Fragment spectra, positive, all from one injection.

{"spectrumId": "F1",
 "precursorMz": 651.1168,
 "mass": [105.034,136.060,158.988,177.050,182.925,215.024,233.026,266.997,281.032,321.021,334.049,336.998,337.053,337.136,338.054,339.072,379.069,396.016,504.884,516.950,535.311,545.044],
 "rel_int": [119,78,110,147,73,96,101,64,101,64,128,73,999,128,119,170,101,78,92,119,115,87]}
Tentative composition C26H28NaO18+. Retention time: 1.4 min.
Assigned peaks: 545.044 = C20H17O18+; 379.069 = C10H19O15+; 339.072 = C15H15O9+; 281.032 = C5H13O13+; 233.026 = C6H10NaO8+; 158.988 = C3H4NaO6+; 105.034 = C7H5O+

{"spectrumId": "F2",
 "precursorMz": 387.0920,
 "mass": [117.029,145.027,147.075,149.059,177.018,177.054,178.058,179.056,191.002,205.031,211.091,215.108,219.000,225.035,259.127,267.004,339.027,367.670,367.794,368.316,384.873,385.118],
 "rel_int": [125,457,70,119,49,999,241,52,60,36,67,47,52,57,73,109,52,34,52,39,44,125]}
Likely O-Feruloylgalactaric acid, COc1cc(C=CC(=O)OC(C(=O)O)C(O)C(O)C(O)C(=O)O)ccc1O (C16H18O11, [M+H]+). Likely class: Organooxygen compounds. This ion alone may not settle the call. Retention time: 1.5 min.
Assigned peaks: 191.002 = C2H7O10+; 177.054 = C10H9O3+ feruloyl acylium; 177.018 = C9H5O4+; 149.059 = C9H9O2+ (piece *C=Cc1ccc(O)c(OC)c1); 145.027 = C9H5O2+

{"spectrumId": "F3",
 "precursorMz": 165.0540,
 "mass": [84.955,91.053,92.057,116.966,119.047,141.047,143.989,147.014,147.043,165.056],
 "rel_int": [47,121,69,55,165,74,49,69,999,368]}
The ion is C9H9O3+. A better scan would help confirm this. Retention time: 1.5 min.
Assigned peaks: 165.056 = C9H9O3+ precursor; 147.043 = C9H7O2+ (H2O lost); 91.053 = C7H7+ (C2H2O3 lost)

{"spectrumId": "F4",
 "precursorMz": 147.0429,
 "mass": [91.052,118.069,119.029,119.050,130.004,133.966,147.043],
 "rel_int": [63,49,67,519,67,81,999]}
Tentative composition C9H7O2+. A better scan would help confirm this. Retention time: 1.5 min.
Assigned peaks: 147.043 = C9H7O2+ precursor; 119.050 = C8H7O+ (CO lost)

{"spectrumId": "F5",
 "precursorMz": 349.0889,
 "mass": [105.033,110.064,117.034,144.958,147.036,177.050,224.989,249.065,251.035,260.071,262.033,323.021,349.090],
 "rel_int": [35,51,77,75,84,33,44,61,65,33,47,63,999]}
Tentative composition C15H18NaO8+. A better scan would help confirm this. Retention time: 1.5 min.

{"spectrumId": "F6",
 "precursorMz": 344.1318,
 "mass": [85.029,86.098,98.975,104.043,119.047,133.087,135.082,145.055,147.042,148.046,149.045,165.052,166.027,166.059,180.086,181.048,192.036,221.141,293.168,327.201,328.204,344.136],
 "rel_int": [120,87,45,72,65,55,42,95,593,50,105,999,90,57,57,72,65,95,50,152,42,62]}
The ion is C15H22NO8+. A better scan would help confirm this. Much of the strong signal is not assigned to this ion. Retention time: 1.5 min.

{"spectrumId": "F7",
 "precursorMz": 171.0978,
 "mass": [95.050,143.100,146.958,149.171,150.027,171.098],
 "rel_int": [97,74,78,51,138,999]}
Tentative composition C7H16NaO3+. This ion alone may not settle the call. Retention time: 1.6 min.

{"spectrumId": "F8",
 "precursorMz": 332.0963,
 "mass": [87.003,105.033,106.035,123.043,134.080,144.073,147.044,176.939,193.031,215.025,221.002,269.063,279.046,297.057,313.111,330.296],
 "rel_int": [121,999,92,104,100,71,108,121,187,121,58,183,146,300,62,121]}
[M+NH4]+ of C13H14O9; best candidate, uncertain: 2-benzoyloxy-3,4,5-trihydroxyhexanedioic acid, O=C(OC(C(=O)O)C(O)C(O)C(O)C(=O)O)c1ccccc1. A better scan would help confirm this. Retention time: 1.6 min.
Assigned peaks: 269.063 = C12H13O7+ (CH5NO2 lost); 147.044 = C9H7O2+; 123.043 = C7H7O2+; 105.033 = C7H5O+
Candidates for C13H14O9 [M+NH4]+, with the chance of each: 2-benzoyloxy-3,4,5-trihydroxyhexanedioic acid, O=C(OC(C(=O)O)C(O)C(O)C(O)C(=O)O)c1ccccc1 (0.51); not listed (0.49)

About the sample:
Organism: Citrus sinensis
Acquired on: maXis 4G
Material: leaf
Strain: Valencia orange
Extract: ethanol
Data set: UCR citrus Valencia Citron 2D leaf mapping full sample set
